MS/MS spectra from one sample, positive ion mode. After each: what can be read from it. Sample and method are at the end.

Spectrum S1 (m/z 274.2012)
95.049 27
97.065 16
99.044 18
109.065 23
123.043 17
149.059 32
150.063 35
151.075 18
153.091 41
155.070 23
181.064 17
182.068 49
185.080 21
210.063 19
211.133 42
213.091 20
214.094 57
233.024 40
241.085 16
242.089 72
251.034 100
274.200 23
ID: Ion formula C14H28NO4+; adduct and structure open. This scan alone may not settle the call. Some main peaks are unassigned, so the spectrum may be mixed. It comes off at 114 s.

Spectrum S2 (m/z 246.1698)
69.070 32 C5H9+ loss of C7H15NO4
95.049 100 C6H7O+ loss of C6H17NO3
95.085 16 C7H11+ loss of C5H13NO4
97.065 15 C6H9O+ loss of C6H15NO3
99.044 44 C5H7O2+ loss of C7H17NO2
109.065 22 C7H9O+ loss of C5H15NO3
119.086 25 C9H11+ loss of C3H13NO4
123.080 32
124.087 36
151.112 15 C10H15O+ loss of C2H9NO3
153.091 93 C9H13O2+ loss of C3H11NO2
165.091 27 C10H13O2+ loss of C2H11NO2
169.122 18 C10H17O2+ loss of C2H7NO2
183.102 36 C10H15O3+ loss of C2H9NO
193.086 51
195.060 43
204.927 40
211.096 89
211.132 35 C12H19O3+ loss of H2O + NH3
218.081 33
222.938 14
223.056 40
ID: Likely formula C12H20O4 ([M+NH4]+, ion C12H24NO4+). Confidence 0.90. It comes off at 114 s.

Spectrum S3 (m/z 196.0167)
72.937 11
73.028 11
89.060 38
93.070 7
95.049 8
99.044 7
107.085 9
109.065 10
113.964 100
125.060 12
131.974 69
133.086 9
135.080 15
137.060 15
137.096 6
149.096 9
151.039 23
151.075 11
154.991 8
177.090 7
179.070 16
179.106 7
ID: Likely iron adduct ion: FeC6H10N3O+. Confidence 0.52. It comes off at 115 s.

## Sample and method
Source given for the study: built environment
Instrument: Q Exactive
Preparation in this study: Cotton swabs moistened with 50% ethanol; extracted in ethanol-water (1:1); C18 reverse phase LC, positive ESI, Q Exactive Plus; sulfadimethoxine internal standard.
Extract: 50% ethanol
Method: C18 positive ESI Q Exactive Plus
Study: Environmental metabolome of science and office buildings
Tags: built environment
